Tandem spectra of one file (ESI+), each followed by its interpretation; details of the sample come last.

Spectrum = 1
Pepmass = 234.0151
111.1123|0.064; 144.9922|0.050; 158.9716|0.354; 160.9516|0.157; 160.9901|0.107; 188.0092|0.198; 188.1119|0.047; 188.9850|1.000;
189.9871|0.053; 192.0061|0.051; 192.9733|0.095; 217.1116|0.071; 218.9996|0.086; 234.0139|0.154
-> Reads as inorganic or metal-containing ion. A better scan would help confirm this. Observed at 14.7 min.

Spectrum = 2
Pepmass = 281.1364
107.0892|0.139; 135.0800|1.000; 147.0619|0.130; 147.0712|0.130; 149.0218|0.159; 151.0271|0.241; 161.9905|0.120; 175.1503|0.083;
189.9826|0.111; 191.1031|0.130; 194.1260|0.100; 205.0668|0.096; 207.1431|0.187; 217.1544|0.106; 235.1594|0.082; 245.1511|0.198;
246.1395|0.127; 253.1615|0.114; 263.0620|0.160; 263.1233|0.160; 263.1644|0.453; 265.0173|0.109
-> Tentative composition C15H21O5+. A better scan would help confirm this. Observed at 15.1 min.

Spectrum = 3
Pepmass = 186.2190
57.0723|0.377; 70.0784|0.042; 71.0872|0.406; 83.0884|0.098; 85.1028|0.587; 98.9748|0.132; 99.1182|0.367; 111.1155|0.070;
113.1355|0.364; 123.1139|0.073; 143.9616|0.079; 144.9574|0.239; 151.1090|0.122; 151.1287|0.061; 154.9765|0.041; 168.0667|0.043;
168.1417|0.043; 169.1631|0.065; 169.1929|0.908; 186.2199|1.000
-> Tentative composition C12H28N+. A better scan would help confirm this. Observed at 14.7 min.

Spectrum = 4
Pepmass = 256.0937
165.0709|0.050 <C13H9+ loss of C2H5NO3>; 182.0978|0.205 <C13H12N+ loss of C2H2O3>; 210.0902|0.252 <C14H12NO+ loss of CH2O2>; 228.1015|1.000 <C14H14NO2+ loss of CO>; 238.1769|0.117; 238.1917|0.057; 256.0957|0.176 <C15H14NO3+ precursor>
-> Ion C15H14NO3+, likely [M+H]+ of C15H13NO3; structure open. Observed at 15.1 min.

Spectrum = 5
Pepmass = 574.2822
123.1162|0.053 <C9H15+>; 159.0650|0.132 <C7H11O4+>; 216.1228|0.368 <C10H18NO4+>; 360.1664|0.967 <C16H26NO8+>; 574.2852|1.000 <C27H44NO12+ precursor>
-> Tentative composition C27H44NO12+. A better scan would help confirm this. Observed at 15.0 min.

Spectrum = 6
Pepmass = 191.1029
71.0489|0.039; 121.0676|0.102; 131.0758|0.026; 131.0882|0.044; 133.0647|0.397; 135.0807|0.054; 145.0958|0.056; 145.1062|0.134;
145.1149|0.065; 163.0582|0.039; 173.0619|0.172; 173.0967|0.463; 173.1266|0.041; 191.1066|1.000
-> Ion formula C10H16NaO2+; adduct and structure open. Another ion of the same compound would help confirm this. Observed at 15.0 min.

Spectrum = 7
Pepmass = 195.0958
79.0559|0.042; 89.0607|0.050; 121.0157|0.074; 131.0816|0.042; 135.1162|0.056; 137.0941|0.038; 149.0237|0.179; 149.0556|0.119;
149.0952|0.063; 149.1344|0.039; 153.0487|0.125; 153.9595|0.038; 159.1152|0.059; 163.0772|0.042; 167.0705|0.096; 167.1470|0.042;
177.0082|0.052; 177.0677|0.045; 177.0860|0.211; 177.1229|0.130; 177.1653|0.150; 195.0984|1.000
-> Neutral losses: H2O to 177.0860, C3H6 to 153.0487, C2H6O to 149.0556, CH2O2 + H2O to 131.0816. Small ions: 79.0559 C6H7+. No formula scored well. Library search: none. Observed at 14.4 min.

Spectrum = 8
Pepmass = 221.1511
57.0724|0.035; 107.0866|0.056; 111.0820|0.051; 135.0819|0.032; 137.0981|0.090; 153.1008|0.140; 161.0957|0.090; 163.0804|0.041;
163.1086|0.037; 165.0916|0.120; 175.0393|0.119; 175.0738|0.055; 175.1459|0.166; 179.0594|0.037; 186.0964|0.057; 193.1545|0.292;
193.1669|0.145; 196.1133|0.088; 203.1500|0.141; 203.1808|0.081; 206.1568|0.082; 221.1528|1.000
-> Ion formula C14H21O2+; adduct and structure open. A better scan would help confirm this. Observed at 14.2 min.

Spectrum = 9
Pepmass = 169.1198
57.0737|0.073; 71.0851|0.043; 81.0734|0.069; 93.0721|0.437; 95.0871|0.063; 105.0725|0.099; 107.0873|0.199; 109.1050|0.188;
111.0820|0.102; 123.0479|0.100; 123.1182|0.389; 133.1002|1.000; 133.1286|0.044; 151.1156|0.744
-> Neutral losses: 2 H2O to 133.1002. No formula scored well. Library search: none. Observed at 15.1 min.

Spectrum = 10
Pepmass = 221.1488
57.0719|0.120; 107.0898|0.060; 111.0904|0.152; 119.0860|0.409 <C9H11+>; 131.0774|0.149; 133.0549|0.133; 153.0928|0.375; 161.0923|0.146 <C9H14NaO+ loss of C3H8O>;
161.1240|0.073; 165.0881|0.500 <C8H14NaO2+ loss of C4H8>; 175.0294|0.229; 175.1461|0.305; 193.1588|1.000 <C11H22NaO+ loss of CO>; 203.0579|0.164; 203.1002|0.288; 203.1454|0.123;
203.1715|0.041; 206.1593|0.476
-> Tentative composition C12H22NaO2+. Another ion of the same compound would help confirm this. Observed at 14.9 min.

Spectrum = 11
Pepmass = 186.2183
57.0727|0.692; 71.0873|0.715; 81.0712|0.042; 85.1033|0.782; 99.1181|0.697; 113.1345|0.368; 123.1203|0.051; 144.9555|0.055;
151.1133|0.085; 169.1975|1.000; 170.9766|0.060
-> No formula scored well. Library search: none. Observed at 14.9 min.

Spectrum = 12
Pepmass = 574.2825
123.1149|0.048; 159.0667|0.096 <C7H11O4+>; 216.1232|0.552 <C10H18NO4+>; 242.1397|0.026 <C12H20NO4+>; 298.2004|0.031 <C16H28NO4+>; 360.1656|0.539 <C16H26NO8+>; 574.2866|1.000 <C27H44NO12+ precursor>
-> Tentative composition C27H44NO12+. A better scan would help confirm this. Observed at 15.0 min.

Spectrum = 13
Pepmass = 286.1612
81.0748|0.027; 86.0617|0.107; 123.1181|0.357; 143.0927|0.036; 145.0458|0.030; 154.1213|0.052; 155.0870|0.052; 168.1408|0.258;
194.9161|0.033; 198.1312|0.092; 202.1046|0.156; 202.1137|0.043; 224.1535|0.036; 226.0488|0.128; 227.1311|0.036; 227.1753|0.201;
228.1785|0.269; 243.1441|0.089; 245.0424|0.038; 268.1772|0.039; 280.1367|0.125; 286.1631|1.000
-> Neutral losses: C5H8O4 to 154.1213. Small ions: 123.1181 C9H15+, 86.0617 C4H8NO+. No formula scored well. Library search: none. Observed at 14.5 min.

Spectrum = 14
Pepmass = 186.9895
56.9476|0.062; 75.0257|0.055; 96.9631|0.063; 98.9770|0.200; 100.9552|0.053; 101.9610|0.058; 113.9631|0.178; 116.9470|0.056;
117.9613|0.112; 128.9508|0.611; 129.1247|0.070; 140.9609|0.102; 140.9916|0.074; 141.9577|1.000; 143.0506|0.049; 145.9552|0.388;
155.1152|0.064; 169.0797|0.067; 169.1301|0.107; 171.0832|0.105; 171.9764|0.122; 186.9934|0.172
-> Reads as inorganic or metal-containing ion. Observed at 14.7 min.

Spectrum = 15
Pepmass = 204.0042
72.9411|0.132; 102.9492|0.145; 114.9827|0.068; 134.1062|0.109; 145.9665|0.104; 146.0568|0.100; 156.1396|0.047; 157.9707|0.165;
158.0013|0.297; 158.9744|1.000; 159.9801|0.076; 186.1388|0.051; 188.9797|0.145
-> Reads as inorganic or metal-containing ion. A better scan would help confirm this. Observed at 14.1 min.

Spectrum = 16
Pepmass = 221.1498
57.0719|0.048; 107.0883|0.044; 109.1007|0.039; 111.0811|0.037 <C7H11O+>; 121.0703|0.061; 137.0948|0.111; 151.0694|0.072; 153.0891|0.050 <C7H14NaO2+ loss of C5H8>;
161.0907|0.032; 161.0971|0.048; 161.1133|0.031; 165.0903|0.256 <C8H14NaO2+ loss of C4H8>; 175.0166|0.058; 175.1061|0.057; 175.1479|0.134; 179.1089|0.041;
193.1583|0.264 <C11H22NaO+ loss of CO>; 203.0364|0.035; 203.1359|0.088; 203.1772|0.132; 206.1614|0.031; 221.1525|1.000 <C12H22NaO2+ precursor>
-> Tentative composition C12H22NaO2+. Another ion of the same compound would help confirm this. Observed at 14.5 min.

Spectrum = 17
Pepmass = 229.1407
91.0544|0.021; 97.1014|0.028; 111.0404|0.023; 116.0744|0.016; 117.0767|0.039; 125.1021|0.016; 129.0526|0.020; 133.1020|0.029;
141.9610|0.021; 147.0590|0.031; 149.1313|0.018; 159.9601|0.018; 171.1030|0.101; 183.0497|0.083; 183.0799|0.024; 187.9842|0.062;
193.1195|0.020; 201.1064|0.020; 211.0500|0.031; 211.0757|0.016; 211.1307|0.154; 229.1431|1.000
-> Neutral losses: H2O to 211.1307, 2 H2O to 193.1195. No formula scored well. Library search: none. Observed at 14.7 min.

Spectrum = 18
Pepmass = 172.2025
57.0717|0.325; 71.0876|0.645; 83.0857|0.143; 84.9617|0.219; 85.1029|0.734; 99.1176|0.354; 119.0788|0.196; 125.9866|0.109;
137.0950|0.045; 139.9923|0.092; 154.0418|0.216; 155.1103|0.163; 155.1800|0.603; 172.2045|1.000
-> No formula scored well. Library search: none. Observed at 14.3 min.

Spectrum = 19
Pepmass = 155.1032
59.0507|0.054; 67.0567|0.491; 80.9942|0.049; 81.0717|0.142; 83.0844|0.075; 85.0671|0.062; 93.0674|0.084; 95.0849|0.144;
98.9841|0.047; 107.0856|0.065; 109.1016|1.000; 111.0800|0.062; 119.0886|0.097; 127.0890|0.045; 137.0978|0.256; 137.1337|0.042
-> Small ions: 83.0844 C6H11+. No formula scored well. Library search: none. Observed at 14.6 min.

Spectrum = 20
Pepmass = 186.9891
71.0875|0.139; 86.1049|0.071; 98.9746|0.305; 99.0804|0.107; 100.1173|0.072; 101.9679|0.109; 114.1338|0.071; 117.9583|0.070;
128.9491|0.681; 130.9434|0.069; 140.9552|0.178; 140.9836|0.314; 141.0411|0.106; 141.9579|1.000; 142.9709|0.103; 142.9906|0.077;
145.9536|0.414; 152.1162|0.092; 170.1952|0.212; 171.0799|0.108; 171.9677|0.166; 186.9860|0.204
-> Reads as inorganic or metal-containing ion. Observed at 15.0 min.

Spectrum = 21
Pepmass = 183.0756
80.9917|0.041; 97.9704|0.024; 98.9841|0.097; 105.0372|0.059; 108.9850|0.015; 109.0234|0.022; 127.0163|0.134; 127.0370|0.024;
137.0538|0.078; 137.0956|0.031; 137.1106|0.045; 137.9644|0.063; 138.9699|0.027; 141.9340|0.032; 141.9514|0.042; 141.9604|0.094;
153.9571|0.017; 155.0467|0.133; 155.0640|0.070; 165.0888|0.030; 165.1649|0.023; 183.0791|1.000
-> Tentative composition C11H12NaO+. Another ion of the same compound would help confirm this. Observed at 14.4 min.

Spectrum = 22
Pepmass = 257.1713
99.0436|0.054 <C5H7O2+>; 121.1013|0.077 <C9H13+>; 125.0588|0.126 <C7H9O2+>; 131.0798|0.044; 133.0989|0.068; 137.0997|0.045; 145.1227|0.163 <C8H17O2+>; 151.0844|0.048;
155.1102|0.073; 161.1430|0.099; 165.0949|0.050; 175.1131|0.051 <C12H15O+ loss of C2H10O3>; 175.1506|0.234; 185.1335|0.060 <C14H17+ loss of H8O4>; 193.1566|0.510 <C13H21O+ loss of CH2O2 + H2O>; 197.1559|0.098 <C12H21O2+ loss of C2H4O2>;
203.1353|0.084; 215.9458|0.057; 221.1534|1.000 <C14H21O2+ loss of 2 H2O>; 221.1698|0.150; 239.1126|0.150; 239.1637|0.677 <C14H23O3+ loss of H2O>
-> Ion C14H25O4+, likely [M+H]+ of C14H24O4; structure open. A better scan would help confirm this. Observed at 15.0 min.

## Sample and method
Organism or sample type: Aspergillus sydowii
MS platform: TripleTOF 5600
Preparation in this study: Cell-free supernatant lyophilized, extracted with cold acetone, resuspended in water:acetonitrile 95:5. Phenyl-Hexyl nanoLC, TripleTOF 5600+ ESI positive, data-dependent acquisition.
Sample metadata: strain: EXF-12860; treatment: 1 M NaCl (optimal); material: culture supernatant; time: 4 days; method: TripleTOF 5600+ positive, Phenyl-Hexyl nanoLC
Title: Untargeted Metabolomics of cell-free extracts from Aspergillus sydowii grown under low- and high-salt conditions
